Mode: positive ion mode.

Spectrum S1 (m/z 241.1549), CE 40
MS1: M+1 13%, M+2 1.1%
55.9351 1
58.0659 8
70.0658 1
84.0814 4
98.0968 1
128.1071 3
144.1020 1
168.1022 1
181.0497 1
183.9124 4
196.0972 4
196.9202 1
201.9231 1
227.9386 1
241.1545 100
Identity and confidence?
Mass differences fit C2H7N to 196.0972. Tentative composition C12H21N2O3+. Estimated probability 0.62. Retention time: 3.8 min.
Candidates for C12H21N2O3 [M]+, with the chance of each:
  N,N-dimethyl-prolyl-proline, C[N+]1(C)CCCC1C(=O)N1CCCC1C(=O)O (0.41)
  something else (0.59)

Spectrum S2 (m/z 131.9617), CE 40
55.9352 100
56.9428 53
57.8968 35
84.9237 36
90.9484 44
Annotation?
Reads as inorganic or metal-containing ion. Estimated probability 0.65. The spectrum may be mixed. Retention time: 3.9 min.

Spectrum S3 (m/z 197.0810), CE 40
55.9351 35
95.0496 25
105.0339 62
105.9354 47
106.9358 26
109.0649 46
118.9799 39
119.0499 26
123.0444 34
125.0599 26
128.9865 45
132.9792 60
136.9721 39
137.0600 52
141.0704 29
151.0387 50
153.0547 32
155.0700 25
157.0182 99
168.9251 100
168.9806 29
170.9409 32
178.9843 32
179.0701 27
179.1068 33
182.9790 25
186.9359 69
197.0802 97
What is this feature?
Mass differences fit C2H6O to 151.0387, C2H4O2 to 137.0600. Small ions: 125.0599 C7H9O2+, 123.0444 C7H7O2+, 109.0649 C7H9O+, 95.0496 C6H7O+. No formula scored well. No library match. The spectrum may be mixed. Retention time: 3.8 min.

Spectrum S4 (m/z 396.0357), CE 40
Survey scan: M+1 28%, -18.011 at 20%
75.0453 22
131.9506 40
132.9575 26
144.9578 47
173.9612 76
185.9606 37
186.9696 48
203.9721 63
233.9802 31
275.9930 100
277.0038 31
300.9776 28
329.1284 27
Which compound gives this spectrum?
Reads as inorganic or metal-containing ion. Estimated probability 0.80. Retention time: 3.9 min.

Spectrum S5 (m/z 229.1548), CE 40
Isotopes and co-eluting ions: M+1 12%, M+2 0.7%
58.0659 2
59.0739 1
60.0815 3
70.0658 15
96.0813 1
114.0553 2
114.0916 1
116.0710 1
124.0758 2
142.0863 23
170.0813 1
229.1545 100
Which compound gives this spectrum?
Likely Tmap, CC(C(=O)N1CCCC1C(=O)[O-])[N+](C)(C)C (C11H21N2O3, [M]+). Likely class: Carboxylic acids and derivatives. Estimated probability 0.71. Retention time: 3.8 min.
Candidates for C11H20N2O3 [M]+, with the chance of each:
  Tmap, CC(C(=O)N1CCCC1C(=O)[O-])[N+](C)(C)C (0.71)
  something else (0.29)

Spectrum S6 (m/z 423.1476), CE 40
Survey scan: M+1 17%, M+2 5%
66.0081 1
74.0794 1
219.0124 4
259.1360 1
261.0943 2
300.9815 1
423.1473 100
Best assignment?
Mass differences fit C6H10O5 to 261.0943. Tentative composition C15H28NaO12+. This scan alone may not settle the call. Estimated probability 0.77. Retention time: 3.8 min.
Candidates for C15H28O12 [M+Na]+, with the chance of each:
  CC(O)COC1OC(CO)C(OC2OC(CO)C(O)C(O)C2O)C(O)C1O (0.18)
  COCC(O)C1OC(CO)C(OC2OC(CO)C(O)C(O)C2O)C(O)C1O (0.03)
  something else (0.79)

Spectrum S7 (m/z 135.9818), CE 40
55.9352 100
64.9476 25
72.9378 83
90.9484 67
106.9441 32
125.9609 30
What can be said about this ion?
Reads as inorganic or metal-containing ion. Estimated probability 0.80. The spectrum may be mixed. Retention time: 3.8 min.

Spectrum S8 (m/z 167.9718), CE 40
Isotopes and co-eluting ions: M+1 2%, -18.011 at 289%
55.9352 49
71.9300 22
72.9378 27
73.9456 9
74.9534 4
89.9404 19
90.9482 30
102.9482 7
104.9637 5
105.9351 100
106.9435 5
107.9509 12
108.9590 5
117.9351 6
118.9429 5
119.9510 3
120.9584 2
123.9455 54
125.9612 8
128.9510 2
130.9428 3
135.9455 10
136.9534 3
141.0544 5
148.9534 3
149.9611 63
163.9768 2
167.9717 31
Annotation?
Reads as inorganic or metal-containing ion. Estimated probability 0.80. Retention time: 3.9 min.

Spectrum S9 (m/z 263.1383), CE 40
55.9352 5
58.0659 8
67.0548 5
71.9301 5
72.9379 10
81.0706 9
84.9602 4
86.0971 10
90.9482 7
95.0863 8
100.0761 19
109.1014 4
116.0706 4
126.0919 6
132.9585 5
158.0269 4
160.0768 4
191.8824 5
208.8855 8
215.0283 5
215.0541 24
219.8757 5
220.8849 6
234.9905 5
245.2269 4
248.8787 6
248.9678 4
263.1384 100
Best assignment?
Small ions: 126.0919 C7H12NO+, 116.0706 C5H10NO2+, 100.0761 C5H10NO+, 95.0863 C7H11+, 86.0971 C5H12N+, 81.0706 C6H9+, 67.0548 C5H7+, 58.0659 C3H8N+. No formula scored well. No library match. The spectrum may be mixed. Retention time: 3.9 min.

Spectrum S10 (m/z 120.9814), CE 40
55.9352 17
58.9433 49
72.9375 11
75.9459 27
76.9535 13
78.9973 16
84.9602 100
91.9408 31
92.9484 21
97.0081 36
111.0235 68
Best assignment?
Reads as inorganic or metal-containing ion. Estimated probability 0.80. The spectrum may be mixed. Retention time: 3.9 min.

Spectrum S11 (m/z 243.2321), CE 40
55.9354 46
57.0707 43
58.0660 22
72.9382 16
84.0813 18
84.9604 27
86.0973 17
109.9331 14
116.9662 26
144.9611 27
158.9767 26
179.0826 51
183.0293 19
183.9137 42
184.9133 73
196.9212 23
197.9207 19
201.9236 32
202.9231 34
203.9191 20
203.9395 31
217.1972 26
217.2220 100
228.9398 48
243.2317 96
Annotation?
Reads as inorganic or metal-containing ion. Estimated probability 0.80. The spectrum may be mixed. Retention time: 3.8 min.

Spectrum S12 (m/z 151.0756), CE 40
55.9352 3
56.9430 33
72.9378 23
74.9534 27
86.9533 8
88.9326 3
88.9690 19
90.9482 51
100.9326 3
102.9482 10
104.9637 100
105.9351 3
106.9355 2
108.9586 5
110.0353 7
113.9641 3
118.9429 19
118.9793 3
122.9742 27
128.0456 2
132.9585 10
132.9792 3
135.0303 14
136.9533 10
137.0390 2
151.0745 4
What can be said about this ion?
Reads as inorganic or metal-containing ion. Estimated probability 0.80. The spectrum may be mixed. Retention time: 3.8 min.

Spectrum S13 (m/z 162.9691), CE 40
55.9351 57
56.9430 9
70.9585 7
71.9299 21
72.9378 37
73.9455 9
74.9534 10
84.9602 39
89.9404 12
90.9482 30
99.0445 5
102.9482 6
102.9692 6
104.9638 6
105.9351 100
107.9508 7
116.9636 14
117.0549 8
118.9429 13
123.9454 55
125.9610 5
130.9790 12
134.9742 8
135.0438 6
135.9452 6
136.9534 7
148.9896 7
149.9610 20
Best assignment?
Reads as inorganic or metal-containing ion. Estimated probability 0.80. The spectrum may be mixed. Retention time: 3.9 min.

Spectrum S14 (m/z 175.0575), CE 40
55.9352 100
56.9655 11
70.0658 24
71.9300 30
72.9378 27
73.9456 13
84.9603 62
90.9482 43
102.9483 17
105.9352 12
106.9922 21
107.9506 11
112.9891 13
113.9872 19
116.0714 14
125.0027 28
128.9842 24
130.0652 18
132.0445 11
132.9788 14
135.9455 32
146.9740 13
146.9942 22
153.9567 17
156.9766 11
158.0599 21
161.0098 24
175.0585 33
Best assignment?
No formula scored well. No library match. The spectrum may be mixed. Retention time: 3.8 min.

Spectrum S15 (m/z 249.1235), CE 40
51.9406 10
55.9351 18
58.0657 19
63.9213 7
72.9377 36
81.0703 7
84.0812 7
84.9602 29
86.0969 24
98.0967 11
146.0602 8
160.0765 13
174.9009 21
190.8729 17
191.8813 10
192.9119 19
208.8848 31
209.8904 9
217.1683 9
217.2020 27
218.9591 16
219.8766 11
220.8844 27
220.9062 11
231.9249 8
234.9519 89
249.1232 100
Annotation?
Reads as inorganic or metal-containing ion. Estimated probability 0.80. The spectrum may be mixed. Retention time: 3.8 min.

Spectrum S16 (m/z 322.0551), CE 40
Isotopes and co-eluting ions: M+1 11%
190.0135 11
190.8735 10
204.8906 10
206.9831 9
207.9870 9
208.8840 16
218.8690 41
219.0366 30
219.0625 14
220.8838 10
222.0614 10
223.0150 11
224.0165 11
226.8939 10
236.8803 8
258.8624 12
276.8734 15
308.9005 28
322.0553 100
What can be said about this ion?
Mass differences fit C5H8O4 to 190.0135. The ion is C10H13KN5O5+. This ion alone may not settle the call. Retention time: 3.8 min.

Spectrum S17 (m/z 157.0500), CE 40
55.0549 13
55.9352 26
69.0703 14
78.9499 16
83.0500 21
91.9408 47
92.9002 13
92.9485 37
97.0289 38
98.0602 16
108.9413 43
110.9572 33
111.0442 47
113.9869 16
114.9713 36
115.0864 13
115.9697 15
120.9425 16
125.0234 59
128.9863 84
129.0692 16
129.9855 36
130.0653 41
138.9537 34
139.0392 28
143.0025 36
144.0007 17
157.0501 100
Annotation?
Mass differences fit H2O to 139.0392, CH4O to 125.0234, CH2O2 to 111.0442, C2H4O2 to 97.0289. Small ions: 139.0392 C7H7O3+, 111.0442 C6H7O2+, 97.0289 C5H5O2+, 83.0500 C5H7O+, 69.0703 C5H9+, 55.0549 C4H7+. No formula scored well. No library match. The spectrum may be mixed. Retention time: 3.9 min.

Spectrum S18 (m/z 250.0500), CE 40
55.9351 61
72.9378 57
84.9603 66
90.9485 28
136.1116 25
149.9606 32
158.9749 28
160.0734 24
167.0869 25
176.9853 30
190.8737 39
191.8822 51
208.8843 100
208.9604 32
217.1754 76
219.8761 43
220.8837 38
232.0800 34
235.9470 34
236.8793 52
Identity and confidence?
Reads as inorganic or metal-containing ion. Estimated probability 0.80. Retention time: 3.8 min.

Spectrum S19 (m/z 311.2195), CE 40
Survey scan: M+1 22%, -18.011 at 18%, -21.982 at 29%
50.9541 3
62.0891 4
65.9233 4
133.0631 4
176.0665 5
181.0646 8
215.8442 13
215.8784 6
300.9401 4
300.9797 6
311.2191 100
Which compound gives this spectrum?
Tentative composition C16H32NaO4+. This ion alone may not settle the call. Retention time: 3.9 min.

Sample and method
Organism: Triticum aestivum
Acquired on: Thermo Q Exactive HF-X Orbitrap
Extract: 80% methanol
Material: grain
Strain: Zhoumai 22
Method: positive polarity, C18
Sample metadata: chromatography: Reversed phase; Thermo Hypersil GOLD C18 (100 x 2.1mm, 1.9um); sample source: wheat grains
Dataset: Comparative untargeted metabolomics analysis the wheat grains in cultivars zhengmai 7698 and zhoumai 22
